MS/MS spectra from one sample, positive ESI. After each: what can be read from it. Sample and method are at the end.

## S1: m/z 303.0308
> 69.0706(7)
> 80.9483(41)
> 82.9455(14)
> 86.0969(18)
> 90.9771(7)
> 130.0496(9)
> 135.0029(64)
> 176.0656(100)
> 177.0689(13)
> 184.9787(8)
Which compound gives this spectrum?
Small ions: 86.0969 C5H12N+. Commonly read as 86.0969 (leucine or isoleucine immonium), though other structures fit. Eluted at 21 s.

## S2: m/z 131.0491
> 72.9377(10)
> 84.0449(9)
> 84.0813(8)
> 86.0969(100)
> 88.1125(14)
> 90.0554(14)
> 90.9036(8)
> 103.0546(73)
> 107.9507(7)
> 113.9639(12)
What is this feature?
Neutral losses: CO to 103.0546. Small ions: 103.0546 C8H7+, 84.0813 C5H10N+. Eluted at 31 s.

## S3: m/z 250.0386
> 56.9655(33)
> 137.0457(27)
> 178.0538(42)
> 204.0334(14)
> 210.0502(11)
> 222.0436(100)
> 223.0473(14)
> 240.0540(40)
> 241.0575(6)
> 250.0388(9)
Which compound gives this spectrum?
Reads as calcium adduct ion (CaC10H12NO4+). Eluted at 31 s.

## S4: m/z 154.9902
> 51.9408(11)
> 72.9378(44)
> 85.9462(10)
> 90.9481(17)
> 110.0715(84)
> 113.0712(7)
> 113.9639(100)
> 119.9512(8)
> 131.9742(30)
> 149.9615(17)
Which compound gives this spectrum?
Likely inorganic or metal-containing ion. Eluted at 28 s.

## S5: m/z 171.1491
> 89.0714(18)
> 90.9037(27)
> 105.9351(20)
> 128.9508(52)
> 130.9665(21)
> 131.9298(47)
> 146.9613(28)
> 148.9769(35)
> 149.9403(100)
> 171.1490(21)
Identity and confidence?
Tentative composition C9H19N2O+. This scan alone may not settle the call. Much of the strong signal is not assigned to this ion. Eluted at 26 s.

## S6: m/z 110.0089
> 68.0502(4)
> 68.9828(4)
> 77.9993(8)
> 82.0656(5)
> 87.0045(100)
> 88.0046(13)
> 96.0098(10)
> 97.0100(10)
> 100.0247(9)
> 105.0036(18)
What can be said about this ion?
Reads as magnesium adduct ion (MgC3H4NO2+). Eluted at 35 s.

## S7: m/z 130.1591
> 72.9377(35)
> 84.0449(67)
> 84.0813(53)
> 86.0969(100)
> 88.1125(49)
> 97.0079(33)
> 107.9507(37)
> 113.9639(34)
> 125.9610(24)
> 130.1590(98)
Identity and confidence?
Tentative composition C8H20N+. Much of the strong signal is not assigned to this ion. Eluted at 35 s.

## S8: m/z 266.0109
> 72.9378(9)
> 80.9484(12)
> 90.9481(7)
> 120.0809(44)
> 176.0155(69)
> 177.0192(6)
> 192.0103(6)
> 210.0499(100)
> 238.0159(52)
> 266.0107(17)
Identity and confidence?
Reads as iron adduct ion (FeC10H12NO4+). This scan alone may not settle the call. Eluted at 32 s.

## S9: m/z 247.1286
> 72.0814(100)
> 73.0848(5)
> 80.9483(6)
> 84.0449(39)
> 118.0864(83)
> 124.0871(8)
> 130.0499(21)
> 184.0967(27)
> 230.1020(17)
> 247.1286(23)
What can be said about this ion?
Likely gamma-glutamylvaline, CC(C)C(NC(=O)CCC(N)C(=O)O)C(=O)O (C10H18N2O5, [M+H]+). Likely class: Carboxylic acids and derivatives. Eluted at 28 s.
Candidates for C10H18N2O5 [M+H]+, with the chance of each: 70% gamma-glutamylvaline, CC(C)C(NC(=O)CCC(N)C(=O)O)C(=O)O; 4% 2-amino-5-[[(1S)-1-carboxybutyl]amino]-5-oxopentanoic acid, CCCC(NC(=O)CCC(N)C(=O)O)C(=O)O; 26% not listed
Peaks: 247.1286: precursor; 230.1020: C10H16NO5+ (loss of NH3); 184.0967: C9H14NO3+ (loss of CH5NO2); 130.0499: C5H8NO3+ (*C(=O)CCC(N)C(=O)O); 118.0864: C5H12NO2+ (*NC(C(=O)O)C(C)C); 84.0449: C4H6NO+ (loss of C6H13NO4); 72.0814: C4H10N+ valine immonium

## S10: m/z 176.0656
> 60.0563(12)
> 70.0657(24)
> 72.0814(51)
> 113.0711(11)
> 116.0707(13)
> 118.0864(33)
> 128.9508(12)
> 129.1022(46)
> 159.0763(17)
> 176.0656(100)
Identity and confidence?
Small ions: 113.0711 C5H9N2O+. Eluted at 23 s.

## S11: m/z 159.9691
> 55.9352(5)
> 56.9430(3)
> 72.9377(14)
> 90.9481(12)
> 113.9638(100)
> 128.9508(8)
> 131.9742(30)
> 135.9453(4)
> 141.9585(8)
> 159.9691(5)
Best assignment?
Likely inorganic or metal-containing ion. Eluted at 37 s.

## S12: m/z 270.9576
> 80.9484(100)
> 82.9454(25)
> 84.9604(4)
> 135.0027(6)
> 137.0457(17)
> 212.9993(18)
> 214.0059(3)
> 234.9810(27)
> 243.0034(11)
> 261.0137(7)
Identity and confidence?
Likely inorganic or metal-containing ion. This scan alone may not settle the call. Eluted at 19 s.

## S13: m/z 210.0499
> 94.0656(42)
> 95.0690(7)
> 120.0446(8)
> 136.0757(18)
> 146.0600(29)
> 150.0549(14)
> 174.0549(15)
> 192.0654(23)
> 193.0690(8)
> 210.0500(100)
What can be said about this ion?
No confident match or formula. Eluted at 30 s.

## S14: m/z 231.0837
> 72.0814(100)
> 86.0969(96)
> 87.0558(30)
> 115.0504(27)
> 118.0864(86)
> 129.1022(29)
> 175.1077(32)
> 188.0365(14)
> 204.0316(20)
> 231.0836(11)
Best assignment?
Small ions: 115.0504 C4H7N2O2+. Eluted at 22 s.

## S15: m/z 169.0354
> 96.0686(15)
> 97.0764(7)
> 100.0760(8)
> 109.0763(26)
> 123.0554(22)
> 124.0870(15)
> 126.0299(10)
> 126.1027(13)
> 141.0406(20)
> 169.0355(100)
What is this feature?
Ion formula C5H5N4O3+; adduct and structure open. Eluted at 20 s.

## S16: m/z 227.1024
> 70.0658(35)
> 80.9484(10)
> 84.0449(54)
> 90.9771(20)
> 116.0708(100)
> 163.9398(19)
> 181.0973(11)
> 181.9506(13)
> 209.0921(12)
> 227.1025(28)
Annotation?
[M+H]+ of C10H14N2O4; a weak lead is PyroGlu-Pro, O=C1CCC(C(=O)N2CCCC2C(=O)O)N1 or something close to it. Likely class: Carboxylic acids and derivatives. Eluted at 33 s.
Candidates, with the chance of each: 14% PyroGlu-Pro, O=C1CCC(C(=O)N2CCCC2C(=O)O)N1 as [M+H]+; 5% CC1=NC(C(=O)N2CCCC2C(=O)O)CO1 as [M+H]+; 5% Glu-Pro, NC(CCC(=O)O)C(=O)N1CCCC1C(=O)O as [M+H-H2O]+; 76% not listed
Peaks: 227.1025: precursor; 209.0921: C10H13N2O3+ (loss of H2O); 181.0973: C9H13N2O2+ (loss of CH2O2); 116.0708: C5H10NO2+ (loss of C5H5NO2); 84.0449: C4H6NO+ (loss of C6H9NO3); 70.0658: C4H8N+ (loss of C6H7NO4)

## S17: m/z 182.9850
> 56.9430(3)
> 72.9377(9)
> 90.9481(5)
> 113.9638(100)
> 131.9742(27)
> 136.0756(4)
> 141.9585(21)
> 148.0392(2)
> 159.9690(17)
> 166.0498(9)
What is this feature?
Likely inorganic or metal-containing ion. Eluted at 25 s.

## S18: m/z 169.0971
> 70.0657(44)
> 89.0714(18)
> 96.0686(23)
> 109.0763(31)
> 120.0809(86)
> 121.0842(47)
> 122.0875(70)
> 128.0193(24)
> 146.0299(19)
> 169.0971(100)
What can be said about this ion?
Ion formula C8H13N2O2+; adduct and structure open. Eluted at 29 s.

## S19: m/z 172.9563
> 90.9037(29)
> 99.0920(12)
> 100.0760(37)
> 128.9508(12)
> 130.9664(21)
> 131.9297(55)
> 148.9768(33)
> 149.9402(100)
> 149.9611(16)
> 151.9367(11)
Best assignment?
Likely inorganic or metal-containing ion. Eluted at 34 s.

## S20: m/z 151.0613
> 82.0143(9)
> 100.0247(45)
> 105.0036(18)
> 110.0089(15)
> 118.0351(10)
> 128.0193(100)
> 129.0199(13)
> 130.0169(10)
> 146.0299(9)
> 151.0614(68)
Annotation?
Tentative composition C6H7N4O+. The call may need more than this one scan. Much of the strong signal is not assigned to this ion. Eluted at 28 s.

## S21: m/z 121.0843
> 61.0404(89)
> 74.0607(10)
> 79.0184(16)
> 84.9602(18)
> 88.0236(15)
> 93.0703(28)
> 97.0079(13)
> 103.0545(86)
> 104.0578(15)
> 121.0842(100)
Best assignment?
No annotation. Eluted at 33 s.

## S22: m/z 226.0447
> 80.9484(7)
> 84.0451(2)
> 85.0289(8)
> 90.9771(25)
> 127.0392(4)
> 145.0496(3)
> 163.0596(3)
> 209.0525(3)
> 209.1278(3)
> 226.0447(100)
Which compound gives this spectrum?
Likely inorganic or metal-containing ion. This scan alone may not settle the call. Eluted at 22 s.

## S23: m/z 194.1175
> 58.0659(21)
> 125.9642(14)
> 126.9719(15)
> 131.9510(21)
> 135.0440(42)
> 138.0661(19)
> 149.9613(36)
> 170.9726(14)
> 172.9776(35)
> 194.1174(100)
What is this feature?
Ion formula C11H16NO2+; adduct and structure open. This scan alone may not settle the call. Eluted at 27 s.

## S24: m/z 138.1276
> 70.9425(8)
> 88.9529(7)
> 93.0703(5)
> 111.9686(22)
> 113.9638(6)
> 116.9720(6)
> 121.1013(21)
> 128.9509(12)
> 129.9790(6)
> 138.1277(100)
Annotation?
Ion formula C9H16N+; adduct and structure open. Eluted at 30 s.

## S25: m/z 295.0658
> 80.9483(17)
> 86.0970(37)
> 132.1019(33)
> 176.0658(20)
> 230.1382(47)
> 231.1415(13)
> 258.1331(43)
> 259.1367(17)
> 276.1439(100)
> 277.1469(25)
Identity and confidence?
Tentative composition C10H8N8NaO2+. Another ion of the same compound would help confirm this. Much of the strong signal is not assigned to this ion. Eluted at 22 s.

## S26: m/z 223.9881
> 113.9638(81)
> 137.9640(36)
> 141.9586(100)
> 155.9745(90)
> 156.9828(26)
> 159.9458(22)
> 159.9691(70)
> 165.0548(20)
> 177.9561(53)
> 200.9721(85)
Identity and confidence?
Likely inorganic or metal-containing ion. Eluted at 40 s.

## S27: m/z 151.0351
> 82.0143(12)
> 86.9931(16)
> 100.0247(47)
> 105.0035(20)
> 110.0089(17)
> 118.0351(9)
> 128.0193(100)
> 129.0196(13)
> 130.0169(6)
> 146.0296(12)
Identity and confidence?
Reads as magnesium adduct ion (MgC5H7N2O2+). Eluted at 32 s.

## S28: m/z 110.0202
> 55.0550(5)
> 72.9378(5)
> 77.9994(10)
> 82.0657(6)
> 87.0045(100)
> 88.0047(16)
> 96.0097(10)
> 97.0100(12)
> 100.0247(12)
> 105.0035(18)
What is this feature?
Reads as magnesium adduct ion (MgC2H4N3O+). Eluted at 32 s.

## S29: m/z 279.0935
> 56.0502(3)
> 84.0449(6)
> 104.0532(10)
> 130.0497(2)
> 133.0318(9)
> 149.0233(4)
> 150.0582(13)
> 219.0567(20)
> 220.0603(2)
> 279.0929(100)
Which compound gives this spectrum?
Small ions: 130.0497 C5H8NO3+. Eluted at 31 s.

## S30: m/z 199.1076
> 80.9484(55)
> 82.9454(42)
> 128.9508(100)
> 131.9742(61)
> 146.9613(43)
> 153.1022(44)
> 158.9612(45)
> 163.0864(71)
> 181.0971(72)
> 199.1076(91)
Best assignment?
Ion C9H15N2O3+, likely [M+H]+ of C9H14N2O3; structure open. Much of the strong signal is not assigned to this ion. Eluted at 27 s.

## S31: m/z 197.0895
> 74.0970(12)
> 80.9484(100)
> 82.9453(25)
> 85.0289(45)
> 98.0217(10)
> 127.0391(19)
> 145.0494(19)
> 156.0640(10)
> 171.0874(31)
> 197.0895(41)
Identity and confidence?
Small ions: 85.0289 C4H5O2+. Eluted at 22 s.

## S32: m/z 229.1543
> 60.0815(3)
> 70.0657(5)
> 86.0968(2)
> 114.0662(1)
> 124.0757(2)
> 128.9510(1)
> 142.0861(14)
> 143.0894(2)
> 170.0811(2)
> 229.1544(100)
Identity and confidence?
[M]+ of C11H21N2O3; best candidate, uncertain: Tmap, CC(C(=O)N1CCCC1C(=O)[O-])[N+](C)(C)C. Eluted at 23 s.
Candidates for C11H20N2O3 [M]+, with the chance of each: 67% Tmap, CC(C(=O)N1CCCC1C(=O)[O-])[N+](C)(C)C; 33% not listed
Peaks: 229.1544: precursor; 170.0811: C8H12NO3+ (loss of C3H9N); 142.0861: C7H12NO2+ (loss of C4H9NO); 124.0757: C7H10NO+ (loss of C4H11NO2); 86.0968: C5H12N+ (loss of C6H9NO3); 70.0657: C4H8N+ (loss of C7H13NO3); 60.0815: C3H10N+ (loss of C8H11NO3)

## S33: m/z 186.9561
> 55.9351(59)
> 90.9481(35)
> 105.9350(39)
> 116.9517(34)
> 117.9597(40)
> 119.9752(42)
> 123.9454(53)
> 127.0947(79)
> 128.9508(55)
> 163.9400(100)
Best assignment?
Likely inorganic or metal-containing ion. Eluted at 40 s.

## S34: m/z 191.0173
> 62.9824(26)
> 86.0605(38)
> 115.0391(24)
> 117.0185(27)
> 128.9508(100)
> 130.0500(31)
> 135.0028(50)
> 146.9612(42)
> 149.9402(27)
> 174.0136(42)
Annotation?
Likely inorganic or metal-containing ion. This scan alone may not settle the call. Eluted at 21 s.

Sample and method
Source: Homo sapiens
Acquired on: Q Exactive
Run details: material: blood plasma
Study: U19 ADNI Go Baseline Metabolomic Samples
